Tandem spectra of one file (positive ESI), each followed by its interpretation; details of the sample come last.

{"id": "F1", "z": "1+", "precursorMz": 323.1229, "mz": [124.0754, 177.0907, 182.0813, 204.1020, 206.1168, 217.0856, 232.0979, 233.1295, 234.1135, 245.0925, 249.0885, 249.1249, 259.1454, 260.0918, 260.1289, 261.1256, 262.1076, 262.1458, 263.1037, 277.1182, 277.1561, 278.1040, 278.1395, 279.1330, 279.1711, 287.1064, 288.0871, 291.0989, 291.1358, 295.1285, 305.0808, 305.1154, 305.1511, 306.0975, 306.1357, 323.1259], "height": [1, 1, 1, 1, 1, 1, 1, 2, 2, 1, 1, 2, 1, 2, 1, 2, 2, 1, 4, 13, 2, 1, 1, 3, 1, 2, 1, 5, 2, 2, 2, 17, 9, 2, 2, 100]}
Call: Precursor loses CO to 295.1285, CO2 to 279.1330. Low-mass fragments fit 124.0754 C7H10NO+. No confident formula. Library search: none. Retention 2.3 min.

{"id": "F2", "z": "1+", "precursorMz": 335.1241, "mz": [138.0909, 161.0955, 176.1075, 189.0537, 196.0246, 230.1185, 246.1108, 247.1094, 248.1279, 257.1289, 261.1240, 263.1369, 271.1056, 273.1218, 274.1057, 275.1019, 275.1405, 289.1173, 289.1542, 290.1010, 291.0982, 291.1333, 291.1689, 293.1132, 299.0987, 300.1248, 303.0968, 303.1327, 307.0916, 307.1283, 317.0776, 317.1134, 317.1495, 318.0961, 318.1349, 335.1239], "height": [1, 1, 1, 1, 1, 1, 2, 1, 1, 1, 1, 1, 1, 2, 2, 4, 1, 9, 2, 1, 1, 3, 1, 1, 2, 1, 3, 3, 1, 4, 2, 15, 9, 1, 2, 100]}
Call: Precursor loses H2O to 317.1134, CO to 307.1283, CH2O2 to 289.1173, C2H4O2 to 275.1019. No confident formula. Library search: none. Retention 2.4 min.

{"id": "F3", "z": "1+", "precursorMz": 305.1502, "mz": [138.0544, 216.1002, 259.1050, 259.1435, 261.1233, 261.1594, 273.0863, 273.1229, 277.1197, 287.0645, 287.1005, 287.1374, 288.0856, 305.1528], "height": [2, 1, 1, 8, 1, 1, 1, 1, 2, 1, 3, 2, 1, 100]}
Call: Precursor loses CH4O to 273.1229, CH2O2 to 259.1435. Low-mass fragments fit 138.0544 C7H8NO2+. No confident formula. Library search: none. Retention 2.4 min.

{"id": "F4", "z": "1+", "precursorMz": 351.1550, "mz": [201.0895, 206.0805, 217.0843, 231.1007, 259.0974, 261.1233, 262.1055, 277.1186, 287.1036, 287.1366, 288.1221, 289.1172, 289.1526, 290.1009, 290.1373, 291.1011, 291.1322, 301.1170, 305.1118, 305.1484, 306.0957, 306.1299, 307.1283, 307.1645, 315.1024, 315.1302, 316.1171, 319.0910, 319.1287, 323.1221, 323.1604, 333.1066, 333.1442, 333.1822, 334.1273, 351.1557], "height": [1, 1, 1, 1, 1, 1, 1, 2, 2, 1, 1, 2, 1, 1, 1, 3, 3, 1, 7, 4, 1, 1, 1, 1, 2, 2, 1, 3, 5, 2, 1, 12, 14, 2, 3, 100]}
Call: Precursor loses H2O to 333.1442, CH4O to 319.1287, CH2O2 to 305.1484, C2H6O to 305.1118. No confident formula. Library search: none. Retention 2.5 min.

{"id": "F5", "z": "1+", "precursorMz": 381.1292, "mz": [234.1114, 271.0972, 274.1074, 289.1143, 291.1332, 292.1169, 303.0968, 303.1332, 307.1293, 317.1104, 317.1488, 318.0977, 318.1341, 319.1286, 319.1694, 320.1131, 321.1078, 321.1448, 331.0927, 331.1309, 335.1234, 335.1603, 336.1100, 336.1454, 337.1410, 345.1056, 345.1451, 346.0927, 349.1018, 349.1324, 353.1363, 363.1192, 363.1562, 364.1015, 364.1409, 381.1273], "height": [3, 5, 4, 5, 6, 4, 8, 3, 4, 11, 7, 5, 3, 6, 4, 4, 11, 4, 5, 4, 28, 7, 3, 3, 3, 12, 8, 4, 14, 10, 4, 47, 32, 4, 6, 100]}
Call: Reads as metal adduct ion. Retention 2.4 min.

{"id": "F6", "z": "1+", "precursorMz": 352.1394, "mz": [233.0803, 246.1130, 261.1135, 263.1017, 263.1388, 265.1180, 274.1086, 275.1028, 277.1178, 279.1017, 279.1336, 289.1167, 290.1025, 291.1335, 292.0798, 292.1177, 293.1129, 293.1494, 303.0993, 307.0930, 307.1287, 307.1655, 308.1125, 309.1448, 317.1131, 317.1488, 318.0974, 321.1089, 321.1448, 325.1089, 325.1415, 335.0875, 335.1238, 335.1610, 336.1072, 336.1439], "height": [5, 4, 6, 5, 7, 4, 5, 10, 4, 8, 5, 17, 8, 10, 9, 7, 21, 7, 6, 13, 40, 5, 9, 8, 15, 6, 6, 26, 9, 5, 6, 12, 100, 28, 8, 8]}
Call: Reads as metal adduct ion. Retention 2.4 min.

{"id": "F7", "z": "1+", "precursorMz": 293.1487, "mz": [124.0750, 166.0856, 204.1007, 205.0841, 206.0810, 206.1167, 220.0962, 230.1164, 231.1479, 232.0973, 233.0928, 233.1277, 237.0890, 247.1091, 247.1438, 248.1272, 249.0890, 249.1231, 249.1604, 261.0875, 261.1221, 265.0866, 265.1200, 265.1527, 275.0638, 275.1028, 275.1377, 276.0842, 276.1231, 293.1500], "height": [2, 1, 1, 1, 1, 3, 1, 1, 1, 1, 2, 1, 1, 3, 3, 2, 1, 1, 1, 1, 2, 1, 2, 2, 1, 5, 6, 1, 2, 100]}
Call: Precursor loses H2O to 275.1377, CO to 265.1527, CH3NO to 248.1272, CH2O2 to 247.1438. Low-mass fragments fit 166.0856 C9H12NO2+, 124.0750 C7H10NO+. No confident formula. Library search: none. Retention 2.4 min.

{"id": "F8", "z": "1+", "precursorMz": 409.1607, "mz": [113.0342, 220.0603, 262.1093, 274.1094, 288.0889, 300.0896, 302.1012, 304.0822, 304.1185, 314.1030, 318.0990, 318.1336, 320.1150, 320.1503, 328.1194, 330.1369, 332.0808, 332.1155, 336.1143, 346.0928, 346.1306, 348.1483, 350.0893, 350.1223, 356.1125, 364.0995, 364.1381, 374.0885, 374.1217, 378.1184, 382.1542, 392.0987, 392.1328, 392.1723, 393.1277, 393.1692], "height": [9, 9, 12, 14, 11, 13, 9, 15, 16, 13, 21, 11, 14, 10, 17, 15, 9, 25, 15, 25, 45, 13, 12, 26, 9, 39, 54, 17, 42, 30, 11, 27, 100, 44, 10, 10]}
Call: Precursor loses NH3 to 392.1328, CH5N to 378.1184, H2O + NH3 to 374.1217, CH3NO to 364.1381. Low-mass fragments fit 113.0342 C4H5N2O2+. No confident formula. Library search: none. Retention 2.3 min.

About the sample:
Source given for the study: environmental samples
MS platform: Q Exactive
Run details: material: deep seawater dissolved organic matter; setting: GOSHIP cruise, Pacific, deep water (>500 m)
Dataset: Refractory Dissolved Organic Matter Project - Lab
